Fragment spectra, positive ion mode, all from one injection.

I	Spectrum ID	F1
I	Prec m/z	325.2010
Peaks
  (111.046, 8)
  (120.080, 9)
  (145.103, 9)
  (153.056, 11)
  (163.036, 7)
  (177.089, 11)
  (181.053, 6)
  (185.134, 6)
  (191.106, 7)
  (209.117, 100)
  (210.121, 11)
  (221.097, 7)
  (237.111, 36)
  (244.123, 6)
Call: Likely formula C18H28O5 ([M+H]+, ion C18H29O5+). This scan alone may not settle the call. Confidence 0.78. Observed at 8.1 min.
Annotated peaks: 237.111 C13H17O4+ loss of C5H12O | 209.117 C12H17O3+ loss of C6H12O2 | 191.106 C12H15O2+ loss of C6H14O3

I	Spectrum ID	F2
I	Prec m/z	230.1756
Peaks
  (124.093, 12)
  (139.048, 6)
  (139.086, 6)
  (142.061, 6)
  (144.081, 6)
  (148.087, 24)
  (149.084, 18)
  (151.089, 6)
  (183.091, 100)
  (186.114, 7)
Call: No confident formula. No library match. Observed at 8.3 min.

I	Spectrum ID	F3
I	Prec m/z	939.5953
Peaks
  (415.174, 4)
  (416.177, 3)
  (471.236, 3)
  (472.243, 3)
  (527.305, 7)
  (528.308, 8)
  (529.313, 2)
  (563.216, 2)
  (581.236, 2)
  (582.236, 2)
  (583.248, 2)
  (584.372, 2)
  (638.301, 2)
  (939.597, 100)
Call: Best ion formula, uncertain: C56H84NaO10+. Observed at 10.6 min.

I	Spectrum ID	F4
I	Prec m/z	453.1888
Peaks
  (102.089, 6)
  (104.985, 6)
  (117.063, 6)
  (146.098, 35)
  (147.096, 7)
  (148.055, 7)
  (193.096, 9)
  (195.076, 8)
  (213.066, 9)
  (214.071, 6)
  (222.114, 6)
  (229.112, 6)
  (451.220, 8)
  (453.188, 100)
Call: No confident formula. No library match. Observed at 7.3 min.

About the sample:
Organism or sample type: Cutibacterium acnes
Acquired on: maXis
Material: culture XAD16 extract
Medium: BHI with XAD16
Method: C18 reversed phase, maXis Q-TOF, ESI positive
Treatment: monoculture
Setting: anaerobic
Strain: KPA171202
Extract: methanol-water (4:1)
Data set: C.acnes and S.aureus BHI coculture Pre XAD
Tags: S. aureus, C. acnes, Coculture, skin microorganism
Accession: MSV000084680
